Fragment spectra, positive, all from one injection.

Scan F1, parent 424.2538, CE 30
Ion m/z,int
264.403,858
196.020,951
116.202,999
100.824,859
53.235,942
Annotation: Ion formula probably C19H38NO9+. Another ion of the same compound would help confirm this. Much of the strong signal is not assigned to this ion. Eluted at 29.4 min.

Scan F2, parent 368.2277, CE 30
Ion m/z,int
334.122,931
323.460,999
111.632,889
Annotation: Ion formula probably C16H34NO8+. Another ion of the same compound would help confirm this. Much of the strong signal is not assigned to this ion. Eluted at 29.4 min.

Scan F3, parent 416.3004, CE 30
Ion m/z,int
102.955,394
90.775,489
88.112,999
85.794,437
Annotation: Ion formula probably C22H42NO6+. This scan alone may not settle the call. Much of the strong signal is not assigned to this ion. The spectrum may be mixed. Eluted at 29.5 min.

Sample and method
Sample origin: Caenorhabditis elegans
Acquired on: Thermo Orbitrap ID-X Tribrid
Material: whole worms (day 1 adults)
Method: positive mode lipidomics, C18
Time: day 1 adult
Genotype: wild type
Medium: NGM plates with OP50, 51 mM NaCl
This injection: sample source: C.Elegans tissue
Data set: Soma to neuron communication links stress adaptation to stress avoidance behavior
